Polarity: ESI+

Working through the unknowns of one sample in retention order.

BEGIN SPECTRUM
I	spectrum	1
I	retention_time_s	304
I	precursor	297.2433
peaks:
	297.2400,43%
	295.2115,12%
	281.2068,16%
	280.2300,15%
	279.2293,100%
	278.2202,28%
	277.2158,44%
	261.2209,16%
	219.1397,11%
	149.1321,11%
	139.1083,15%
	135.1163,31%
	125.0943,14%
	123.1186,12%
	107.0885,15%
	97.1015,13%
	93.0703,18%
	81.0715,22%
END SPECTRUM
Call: The ion is C18H33O3+.

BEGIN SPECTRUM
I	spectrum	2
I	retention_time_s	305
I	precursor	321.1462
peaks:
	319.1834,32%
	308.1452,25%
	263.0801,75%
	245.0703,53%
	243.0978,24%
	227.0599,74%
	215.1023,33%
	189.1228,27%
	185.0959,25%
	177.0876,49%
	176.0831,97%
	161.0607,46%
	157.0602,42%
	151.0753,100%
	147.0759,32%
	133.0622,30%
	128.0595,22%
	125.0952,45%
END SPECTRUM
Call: Tentative composition C19H22NaO3+.

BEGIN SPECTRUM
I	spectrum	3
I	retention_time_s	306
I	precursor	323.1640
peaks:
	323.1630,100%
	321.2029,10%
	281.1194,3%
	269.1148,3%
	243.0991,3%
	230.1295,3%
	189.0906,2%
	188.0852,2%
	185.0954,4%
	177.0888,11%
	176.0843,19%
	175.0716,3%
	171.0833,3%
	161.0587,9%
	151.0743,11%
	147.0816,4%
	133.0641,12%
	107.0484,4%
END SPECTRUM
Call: Tentative composition C21H23O3+. A better scan would help confirm this.

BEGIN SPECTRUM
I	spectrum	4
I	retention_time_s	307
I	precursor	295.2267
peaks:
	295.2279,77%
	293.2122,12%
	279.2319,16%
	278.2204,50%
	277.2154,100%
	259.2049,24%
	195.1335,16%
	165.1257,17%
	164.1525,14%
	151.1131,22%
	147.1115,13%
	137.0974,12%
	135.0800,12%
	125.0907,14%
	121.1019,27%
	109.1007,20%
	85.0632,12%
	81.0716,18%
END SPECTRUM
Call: The ion is C18H31O3+.

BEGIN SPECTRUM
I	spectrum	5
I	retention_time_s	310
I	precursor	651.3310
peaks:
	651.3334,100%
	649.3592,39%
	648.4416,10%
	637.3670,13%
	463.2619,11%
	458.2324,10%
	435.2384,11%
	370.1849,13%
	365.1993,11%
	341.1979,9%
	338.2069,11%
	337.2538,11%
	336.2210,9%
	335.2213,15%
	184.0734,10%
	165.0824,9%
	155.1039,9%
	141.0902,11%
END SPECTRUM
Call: No confident formula. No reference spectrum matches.

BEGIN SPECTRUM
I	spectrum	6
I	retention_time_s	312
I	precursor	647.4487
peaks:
	645.3951,15%
	644.3862,4%
	439.2311,2%
	391.1946,3%
	337.2326,6%
	336.2250,23%
	335.2202,100%
	334.2071,3%
	333.2030,17% C18H30NaO4+
	331.1854,3%
	252.0952,2%
	157.0852,3%
END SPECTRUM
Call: Tentative composition C36H64NaO8+.

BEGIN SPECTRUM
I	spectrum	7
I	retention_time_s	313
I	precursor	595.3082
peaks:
	595.3093,100% C30H44N4NaO7+ precursor
	593.3979,5%
	593.3344,17%
	593.2934,7%
	592.3269,4%
	581.3414,5%
	580.3533,4%
	575.2786,13%
	558.3245,4%
	408.2009,4% C21H30NO7+
	347.1828,4%
	335.2212,5%
	267.0940,5%
	218.1279,4% C12H16N3O+
	192.0859,6% C7H14NO5+
	189.1100,4% C8H14N4Na+
	165.0873,4%
	83.0499,6% C5H7O+
END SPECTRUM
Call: Tentative composition C30H44N4NaO7+. Another ion of the same compound would help confirm this.

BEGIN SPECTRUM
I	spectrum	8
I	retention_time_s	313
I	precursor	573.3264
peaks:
	571.3311,31%
	557.3352,52%
	556.3201,23%
	555.3167,44% C30H43N4O6+
	537.3112,29%
	415.2332,38% C22H31N4O4+
	399.2384,27%
	397.2198,17%
	387.2362,23% C20H35O7+
	385.2174,49%
	383.1996,22% C27H27O2+
	249.1456,21% C13H19N3O2+•
	246.1369,18% C14H18N2O2+•
	241.0936,17% C9H13N4O4+
	227.1266,100% C12H19O4+
	189.1119,21% C9H17O4+
	171.1021,49% C9H15O3+
	125.0956,19% C8H13O+
END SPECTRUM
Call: Tentative composition C30H45N4O7+. A better scan would help confirm this.
